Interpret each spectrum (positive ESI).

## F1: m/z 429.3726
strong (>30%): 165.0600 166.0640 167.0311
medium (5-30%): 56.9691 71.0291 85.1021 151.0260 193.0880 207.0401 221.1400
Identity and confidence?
Best ion formula, uncertain: C29H49O2+. This scan alone may not settle the call. Much of the strong signal is not assigned to this ion. Retention 22.7 min.

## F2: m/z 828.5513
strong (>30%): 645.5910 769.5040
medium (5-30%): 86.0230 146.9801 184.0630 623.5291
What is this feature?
C46H80NNaO8P+; most likely C46H80NO8P as [M+Na]+. No structure assigned. Likely class: Glycerophospholipids. This scan alone may not settle the call. Confidence 0.92. Retention 22.7 min.

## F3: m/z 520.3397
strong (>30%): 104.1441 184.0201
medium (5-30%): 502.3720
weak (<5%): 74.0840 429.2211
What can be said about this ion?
Composition C26H51NO7P+; not identified further. This scan alone may not settle the call. Much of the strong signal is not assigned to this ion. Retention 22.7 min.

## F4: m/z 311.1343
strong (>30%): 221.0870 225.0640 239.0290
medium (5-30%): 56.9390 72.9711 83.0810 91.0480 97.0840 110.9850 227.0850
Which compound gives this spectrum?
Reads as siloxane background ion. This scan alone may not settle the call. Confidence 0.93. Retention 22.7 min.

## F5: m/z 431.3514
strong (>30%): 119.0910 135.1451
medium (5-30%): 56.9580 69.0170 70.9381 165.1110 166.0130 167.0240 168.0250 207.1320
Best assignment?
Best ion formula, uncertain: C28H47O3+. This scan alone may not settle the call. Much of the strong signal is not assigned to this ion. Retention 22.7 min.

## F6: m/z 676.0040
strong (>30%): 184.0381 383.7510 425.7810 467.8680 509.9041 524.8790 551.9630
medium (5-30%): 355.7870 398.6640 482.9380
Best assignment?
Reads as inorganic or metal-containing ion. Confidence 0.65. Retention 22.7 min.

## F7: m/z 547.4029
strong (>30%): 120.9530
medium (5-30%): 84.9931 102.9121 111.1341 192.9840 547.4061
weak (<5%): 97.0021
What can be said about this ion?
Best ion formula, uncertain: C30H59O6S+. This scan alone may not settle the call. Much of the strong signal is not assigned to this ion. Retention 22.7 min.

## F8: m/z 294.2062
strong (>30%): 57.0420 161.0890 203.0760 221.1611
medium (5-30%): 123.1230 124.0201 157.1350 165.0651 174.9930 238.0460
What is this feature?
Best ion formula, uncertain: C17H28NO3+. This scan alone may not settle the call. Much of the strong signal is not assigned to this ion. Retention 22.7 min.

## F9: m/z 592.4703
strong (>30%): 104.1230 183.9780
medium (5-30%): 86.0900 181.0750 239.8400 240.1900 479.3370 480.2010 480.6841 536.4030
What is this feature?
Composition C32H67NO6P+; not identified further. This scan alone may not settle the call. Retention 22.7 min.

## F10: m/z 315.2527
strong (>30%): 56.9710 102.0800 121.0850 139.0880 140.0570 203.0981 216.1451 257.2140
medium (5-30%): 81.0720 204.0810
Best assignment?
Composition C18H35O4+; not identified further. This scan alone may not settle the call. Much of the strong signal is not assigned to this ion. Retention 22.7 min.

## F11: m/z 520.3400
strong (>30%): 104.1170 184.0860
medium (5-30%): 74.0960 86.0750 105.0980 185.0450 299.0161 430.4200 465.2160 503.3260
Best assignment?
Composition C26H51NO7P+; not identified further. This scan alone may not settle the call. Much of the strong signal is not assigned to this ion. Retention 22.7 min.

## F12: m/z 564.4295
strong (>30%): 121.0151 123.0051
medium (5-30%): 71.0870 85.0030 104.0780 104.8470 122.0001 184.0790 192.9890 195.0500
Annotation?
Composition C30H62NO6S+; not identified further. This scan alone may not settle the call. Much of the strong signal is not assigned to this ion. Retention 22.7 min.

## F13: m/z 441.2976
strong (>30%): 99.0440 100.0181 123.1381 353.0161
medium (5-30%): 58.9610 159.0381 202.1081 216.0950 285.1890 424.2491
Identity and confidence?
Unknown. Retention 22.7 min.

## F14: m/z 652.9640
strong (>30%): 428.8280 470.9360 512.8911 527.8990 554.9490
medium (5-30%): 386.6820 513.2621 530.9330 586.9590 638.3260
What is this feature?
Reads as inorganic or metal-containing ion. Confidence 0.65. Retention 22.7 min.

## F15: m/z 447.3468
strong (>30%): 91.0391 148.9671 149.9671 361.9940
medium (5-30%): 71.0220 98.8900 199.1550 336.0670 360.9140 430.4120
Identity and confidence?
Best ion formula, uncertain: C28H47O4+. Much of the strong signal is not assigned to this ion. Retention 22.7 min.

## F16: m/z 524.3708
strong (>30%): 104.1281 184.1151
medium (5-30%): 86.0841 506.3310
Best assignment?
Composition C26H55NO7P+; not identified further. This scan alone may not settle the call. Much of the strong signal is not assigned to this ion. Retention 22.7 min.

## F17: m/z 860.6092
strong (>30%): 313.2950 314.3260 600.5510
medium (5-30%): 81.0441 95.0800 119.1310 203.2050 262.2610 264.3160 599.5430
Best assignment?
Composition C46H86NO13+; not identified further. This scan alone may not settle the call. Retention 22.7 min.

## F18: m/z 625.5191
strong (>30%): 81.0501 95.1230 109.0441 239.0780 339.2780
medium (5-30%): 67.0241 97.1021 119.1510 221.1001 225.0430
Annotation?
Composition C41H69O4+; not identified further. This scan alone may not settle the call. Much of the strong signal is not assigned to this ion. Retention 22.7 min.

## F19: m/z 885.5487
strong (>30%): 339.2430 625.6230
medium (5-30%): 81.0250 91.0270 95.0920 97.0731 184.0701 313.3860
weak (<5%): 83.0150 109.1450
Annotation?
Composition C47H82O13P+; not identified further. This scan alone may not settle the call. Retention 22.7 min.

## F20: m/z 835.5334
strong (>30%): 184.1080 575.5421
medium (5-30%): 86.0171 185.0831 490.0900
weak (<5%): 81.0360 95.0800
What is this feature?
Best ion formula, uncertain: C48H76NaO10+. This scan alone may not settle the call. Confidence 0.79. Retention 22.7 min.

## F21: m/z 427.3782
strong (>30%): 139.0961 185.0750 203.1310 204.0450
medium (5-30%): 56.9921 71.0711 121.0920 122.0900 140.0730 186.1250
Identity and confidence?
Composition C26H51O4+; not identified further. This scan alone may not settle the call. Much of the strong signal is not assigned to this ion. Retention 22.7 min.

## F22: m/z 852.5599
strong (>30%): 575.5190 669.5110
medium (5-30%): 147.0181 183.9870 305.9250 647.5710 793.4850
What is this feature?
Neutral losses: C3H9N to 793.4850. Best ion formula, uncertain: C48H79NNaO10+. This ion alone may not settle the call. Confidence 0.55. Retention 22.7 min.

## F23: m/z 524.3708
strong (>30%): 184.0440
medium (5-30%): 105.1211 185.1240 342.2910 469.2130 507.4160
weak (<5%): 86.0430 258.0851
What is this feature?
Composition C26H55NO7P+; not identified further. Retention 22.7 min.

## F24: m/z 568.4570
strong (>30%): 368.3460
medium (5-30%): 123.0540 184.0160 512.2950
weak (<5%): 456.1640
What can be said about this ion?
Best ion formula, uncertain: C33H62NO6+. This scan alone may not settle the call. Retention 22.7 min.

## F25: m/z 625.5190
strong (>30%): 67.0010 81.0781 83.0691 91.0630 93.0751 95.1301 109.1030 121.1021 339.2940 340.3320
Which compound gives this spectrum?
Composition C41H69O4+; not identified further. This scan alone may not settle the call. Much of the strong signal is not assigned to this ion. Retention 22.7 min.

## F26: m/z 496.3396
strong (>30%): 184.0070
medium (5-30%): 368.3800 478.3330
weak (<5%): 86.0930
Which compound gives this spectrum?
Composition C24H51NO7P+; not identified further. Retention 22.7 min.

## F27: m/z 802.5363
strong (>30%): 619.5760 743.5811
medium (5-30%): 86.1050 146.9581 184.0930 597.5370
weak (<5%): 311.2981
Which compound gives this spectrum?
C44H78NNaO8P+; most likely C44H78NO8P as [M+Na]+. No structure assigned. Likely class: Glycerophospholipids. This scan alone may not settle the call. Confidence 0.92. Retention 22.7 min.

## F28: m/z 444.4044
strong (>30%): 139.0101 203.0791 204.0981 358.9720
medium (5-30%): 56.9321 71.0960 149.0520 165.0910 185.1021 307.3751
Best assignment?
Best ion formula, uncertain: C26H54NO4+. Much of the strong signal is not assigned to this ion. Retention 22.7 min.

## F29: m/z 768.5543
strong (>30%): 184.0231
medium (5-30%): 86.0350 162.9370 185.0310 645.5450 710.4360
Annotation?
Best ion formula, uncertain: C43H79NO8P+. Confidence 0.74. Retention 22.7 min.

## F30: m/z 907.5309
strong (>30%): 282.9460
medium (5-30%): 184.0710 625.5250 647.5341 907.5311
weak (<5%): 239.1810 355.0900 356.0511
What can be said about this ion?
Best ion formula, uncertain: C47H81NaO13P+. Confidence 0.50. Retention 22.8 min.

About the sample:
Organism: Homo sapiens
Mass spectrometer: Orbitrap Eclipse
This injection: method: MS/MS in quadrupole linear ion trap; material: plasma (NIST SRM 1950 reference material)
Project: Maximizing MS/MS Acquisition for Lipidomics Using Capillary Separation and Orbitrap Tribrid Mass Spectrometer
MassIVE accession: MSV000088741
